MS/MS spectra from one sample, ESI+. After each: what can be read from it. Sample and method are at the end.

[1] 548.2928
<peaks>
(104.1076,21) "C5H14NO+",
(184.0742,41),
(195.0011,24),
(207.9983,50),
(341.3028,74) "C21H41O3+",
(342.3076,21),
(443.2518,22),
(461.2612,100),
(462.2621,22),
(487.2766,33) "C23H45NaO7P+ loss of CH3NO2"
</peaks>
A weak lead: LPS 18:0, C24H48NO9P, [M+Na]+. Retention time: 389 s.

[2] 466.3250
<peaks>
(95.0767,5),
(105.0704,6) "C8H9+",
(135.1190,6),
(175.1005,5),
(294.3133,100) "C20H40N+",
(295.3148,25),
(312.3238,26) "C20H42NO+",
(392.2856,6),
(463.3077,8),
(464.3066,8)
</peaks>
Ion C23H49NO6P+, likely [M+H]+ of C23H48NO6P; structure open. Retention time: 393 s.
Chance of each structure for C23H48NO6P [M+H]+: CCCCCCCCC=CCCCCCCCCNCCOP(=O)(O)OCC(O)CO (in silico), p=9% | not listed, p=91%

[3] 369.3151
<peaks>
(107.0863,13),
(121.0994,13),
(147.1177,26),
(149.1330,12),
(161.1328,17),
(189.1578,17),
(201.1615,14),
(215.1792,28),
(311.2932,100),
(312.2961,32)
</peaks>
The ion is C26H41O+. A better scan would help confirm this. Much of the strong signal is not assigned to this ion. Retention time: 393 s.

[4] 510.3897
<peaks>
(98.9859,13),
(104.1072,63) "C5H14NO+",
(125.0015,20) "C2H6O4P+",
(155.0136,10),
(173.0224,8),
(184.0742,93),
(339.2880,100),
(340.2935,17),
(508.3055,6),
(510.3887,21) "C26H57NO6P+ (precursor)"
</peaks>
The ion is C26H57NO6P+. Retention time: 394 s.

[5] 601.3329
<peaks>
(109.0988,6),
(155.0093,16) "C3H8O5P+",
(173.0227,7),
(184.0685,11),
(199.0213,9) "C8H7O6+",
(217.0304,10),
(341.3029,100) "C21H41O3+",
(342.3066,14),
(343.3165,7) "C21H43O3+",
(553.2438,9)
</peaks>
Likely the lipid LPI 18:0 (C27H53O12P, [M+H]+). Retention time: 399 s.

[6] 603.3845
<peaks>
(165.0913,100) "C10H13O2+",
(166.0932,4),
(181.0112,6),
(184.0713,7),
(198.9817,5),
(199.0189,44),
(200.0244,5),
(341.3021,22) "C21H41O3+",
(342.3068,5),
(603.3832,5) "C33H56NaO8+ (precursor)"
</peaks>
Best ion formula, uncertain: C33H56NaO8+. A better scan would help confirm this. Retention time: 404 s.

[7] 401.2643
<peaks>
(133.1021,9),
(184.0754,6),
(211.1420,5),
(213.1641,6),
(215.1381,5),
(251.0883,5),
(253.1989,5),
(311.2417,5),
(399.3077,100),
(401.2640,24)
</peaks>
Best ion formula, uncertain: C25H37O4+. A better scan would help confirm this. Much of the strong signal is not assigned to this ion. Retention time: 412 s.

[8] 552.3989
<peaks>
(104.1112,21),
(124.9989,6) "C2H6O4P+",
(140.0675,14),
(184.0144,7) "C7H7NO3P+",
(184.0730,100) "C5H15NO4P+",
(185.0800,7) "C9H13O4+",
(534.3810,5),
(552.3954,10) "C28H59NO7P+ (precursor)"
</peaks>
Ion C28H59NO7P+, likely [M+H]+ of C28H58NO7P; structure open. Retention time: 418 s.

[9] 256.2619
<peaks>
(102.0912,15) "C5H12NO+",
(108.0921,4),
(109.1038,3),
(111.0830,4),
(116.1056,5) "C6H14NO+",
(139.1097,3) "C9H15O+",
(142.0714,3),
(144.1346,3),
(165.0842,4),
(256.2622,100) "C16H34NO+ (precursor)"
</peaks>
Ion C16H34NO+, likely [M+H]+ of C16H33NO; structure open. A better scan would help confirm this. Retention time: 423 s.
Chance of each structure for C16H33NO [M+H]+: N-undecylpentanamide, CCCCCCCCCCCNC(=O)CCCC, p=12% | N-ethyltetradecanamide, CCCCCCCCCCCCCC(=O)NCC, p=4% | N-(9-methyldecyl)pentanamide, CCCCC(=O)NCCCCCCCCC(C)C, p=3% | not listed, p=81%

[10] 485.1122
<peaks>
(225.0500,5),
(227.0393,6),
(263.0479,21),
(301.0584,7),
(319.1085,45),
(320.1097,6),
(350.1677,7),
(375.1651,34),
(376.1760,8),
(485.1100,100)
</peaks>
Best ion formula, uncertain: C23H21F3N2NaO3S+. Another ion of the same compound would help confirm this. Retention time: 424 s.

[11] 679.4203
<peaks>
(111.0996,5),
(135.0215,5),
(184.0374,7),
(184.0689,52),
(200.9520,11),
(255.1448,5) "C10H23O7+",
(336.2223,7),
(495.4084,6) "C30H55O5+",
(545.2427,7),
(679.4163,100) "C39H60NaO8+ (precursor)"
</peaks>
Best ion formula, uncertain: C39H60NaO8+. A better scan would help confirm this. Retention time: 443 s.

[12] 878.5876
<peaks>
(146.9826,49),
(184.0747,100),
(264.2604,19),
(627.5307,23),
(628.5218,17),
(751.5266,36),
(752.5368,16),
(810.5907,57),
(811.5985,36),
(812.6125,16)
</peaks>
Best ion formula, uncertain: C47H86NNaO10P+. Another ion of the same compound would help confirm this. Retention time: 453 s.

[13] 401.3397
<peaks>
(97.0632,29) "C6H9O+",
(135.1141,18),
(149.0957,22) "C10H13O+",
(173.1374,18),
(177.1263,100) "C12H17O+",
(229.1597,21) "C16H21O+",
(253.1946,19),
(271.2113,17),
(365.3152,17),
(383.3279,67) "C27H43O+ loss of H2O"
</peaks>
Ion C27H45O2+, likely [M+H]+ of C27H44O2; structure open. A better scan would help confirm this. Retention time: 477 s.

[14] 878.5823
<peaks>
(146.9825,100),
(184.0718,63),
(556.5295,15) "C34H70NO4+",
(605.5446,24),
(627.5262,47),
(628.5385,26),
(751.5286,56),
(752.5339,20),
(810.5985,95),
(811.6041,38)
</peaks>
Best ion formula, uncertain: C47H86NNaO10P+. Another ion of the same compound would help confirm this. Retention time: 484 s.

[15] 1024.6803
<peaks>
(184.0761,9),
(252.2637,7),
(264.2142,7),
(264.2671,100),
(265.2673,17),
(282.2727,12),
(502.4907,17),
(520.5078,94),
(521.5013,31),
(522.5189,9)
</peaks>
[M+H]+ of C52H97NO18; a weak lead is iGb3Cer d18:1/16:0, CCCCCCCCCCCCCC=CC(O)C(COC1OC(CO)C(OC2OC(CO)C(O)C(OC3OC(CO)C(O)C(O)C3O)C2O)C(O)C1O)NC(=O)CCCCCCCCCCCCCCC or something close to it. Much of the strong signal is not assigned to this ion. Retention time: 488 s.

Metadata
Source given for the study: animalia
Instrument: maXis
Preparation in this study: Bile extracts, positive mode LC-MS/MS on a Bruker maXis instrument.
Material: bile
Method: positive mode LC-MS/MS, maXis
Dataset: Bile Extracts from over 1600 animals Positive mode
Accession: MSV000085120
